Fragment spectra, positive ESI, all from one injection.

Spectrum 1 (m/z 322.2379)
strong (>30%): 85.1013 [C6H13+] 87.0442 [C4H7O2+] 89.0598 119.0855 [C9H11+] 151.0967 213.1275 245.1536 [C16H21O2+ (C3H11NO lost)] 273.1488 278.1904
medium (5-30%): 81.0702 [C6H9+] 95.0857 [C7H11+] 107.0858 [C8H11+] 109.1015 [C8H13+] 133.0865 145.1015 [C11H13+] 171.1169 [C13H15+] 185.1333 304.2332 305.1747 305.2112 [C19H29O3+ (NH3 lost)] 305.2706 322.2402 [C19H32NO3+ precursor]
Assignment: C19H32NO3+; most likely C19H28O3 as [M+NH4]+. No structure assigned. (p = 0.92). tR 617 s.

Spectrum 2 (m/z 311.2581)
strong (>30%): 95.0856 [C7H11+] 137.0963 [C9H13O+] 247.1695 311.2591 [C19H35O3+ precursor]
medium (5-30%): 81.0702 [C6H9+] 93.0700 [C7H9+] 107.0856 [C8H11+] 109.1014 [C8H13+] 119.0857 [C9H11+] 121.1013 [C9H13+] 133.1014 [C10H13+] 135.0441 135.1170 [C10H15+] 145.1013 [C11H13+] 159.1169 [C12H15+] 161.0961 [C11H13O+] 191.1068 201.1639 219.1744 251.1070 279.1957 283.1335
Assignment: Tentative composition C19H35O3+. (p = 0.85). tR 615 s.
Possible structures for C19H34O3 [M+H]+ (probability): 0.24 S-Methoprene, COC(C)(C)CCCC(C)CC=CC(C)=CC(=O)OC(C)C | 0.03 CCCOC(=O)C=C(C)C=CCC(C)CCCC(C)(C)OC | 0.73 something else

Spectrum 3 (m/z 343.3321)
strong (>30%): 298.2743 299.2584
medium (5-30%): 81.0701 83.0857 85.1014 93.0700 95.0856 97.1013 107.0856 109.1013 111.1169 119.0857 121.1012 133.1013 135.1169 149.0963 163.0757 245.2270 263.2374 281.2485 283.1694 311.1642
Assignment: Neutral losses: C2H7N to 298.2743. Fragments with one fitting formula: 135.1169 C10H15+, 133.1013 C10H13+, 121.1012 C9H13+, 119.0857 C9H11+, 111.1169 C8H15+, 109.1013 C8H13+, 107.0856 C8H11+, 97.1013 C7H13+, 95.0856 C7H11+, 93.0700 C7H9+, 85.1014 C6H13+, 83.0857 C6H11+, 81.0701 C6H9+. No confident formula. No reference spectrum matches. tR 616 s.

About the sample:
Source given for the study: Ocean Environmental Samples
MS platform: Q Exactive
Method: Q Exactive
Data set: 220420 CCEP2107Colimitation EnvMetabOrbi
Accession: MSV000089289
